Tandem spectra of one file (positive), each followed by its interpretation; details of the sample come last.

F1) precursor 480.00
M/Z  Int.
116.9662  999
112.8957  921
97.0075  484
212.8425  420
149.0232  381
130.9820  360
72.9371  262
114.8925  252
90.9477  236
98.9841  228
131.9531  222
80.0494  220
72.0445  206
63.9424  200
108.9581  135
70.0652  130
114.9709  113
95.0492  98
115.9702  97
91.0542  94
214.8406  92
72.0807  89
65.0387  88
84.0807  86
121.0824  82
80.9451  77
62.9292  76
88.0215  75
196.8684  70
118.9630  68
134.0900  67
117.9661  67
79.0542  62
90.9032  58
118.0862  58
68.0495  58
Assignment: Low-mass fragments fit 118.0862 C5H12NO2+, 95.0492 C6H7O+, 91.0542 C7H7+, 84.0807 C5H10N+, 80.0494 C5H6N+, 79.0542 C6H7+, 72.0807 C4H10N+, 72.0445 C3H6NO+, 70.0652 C4H8N+, 68.0495 C4H6N+, 65.0387 C5H5+. Retention 1.9 min.

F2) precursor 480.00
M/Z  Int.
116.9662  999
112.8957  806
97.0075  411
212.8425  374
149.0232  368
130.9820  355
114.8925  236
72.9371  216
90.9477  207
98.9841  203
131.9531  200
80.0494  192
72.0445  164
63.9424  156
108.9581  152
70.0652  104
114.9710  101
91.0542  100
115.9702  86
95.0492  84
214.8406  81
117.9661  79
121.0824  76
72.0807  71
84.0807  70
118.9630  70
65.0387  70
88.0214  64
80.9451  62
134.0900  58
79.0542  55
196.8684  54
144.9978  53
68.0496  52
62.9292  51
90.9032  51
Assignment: Low-mass fragments fit 95.0492 C6H7O+, 91.0542 C7H7+, 84.0807 C5H10N+, 80.0494 C5H6N+, 79.0542 C6H7+, 72.0807 C4H10N+, 72.0445 C3H6NO+, 70.0652 C4H8N+, 68.0496 C4H6N+, 65.0387 C5H5+. Retention 1.9 min.

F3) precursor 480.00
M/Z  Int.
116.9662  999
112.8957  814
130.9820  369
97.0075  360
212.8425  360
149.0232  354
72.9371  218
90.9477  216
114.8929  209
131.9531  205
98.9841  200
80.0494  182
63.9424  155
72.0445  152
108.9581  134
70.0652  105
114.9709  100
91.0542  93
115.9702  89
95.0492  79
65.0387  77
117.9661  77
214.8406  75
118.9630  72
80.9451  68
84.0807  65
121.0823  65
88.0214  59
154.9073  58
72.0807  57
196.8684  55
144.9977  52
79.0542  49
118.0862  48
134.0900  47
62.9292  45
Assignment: Low-mass fragments fit 95.0492 C6H7O+, 91.0542 C7H7+, 84.0807 C5H10N+, 80.0494 C5H6N+, 72.0807 C4H10N+, 72.0445 C3H6NO+, 70.0652 C4H8N+, 65.0387 C5H5+. Retention 2.0 min.

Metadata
Species named by the depositors: Water
Material: drinking water passive sampler extract
Method: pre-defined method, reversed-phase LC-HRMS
Keywords: Network
MassIVE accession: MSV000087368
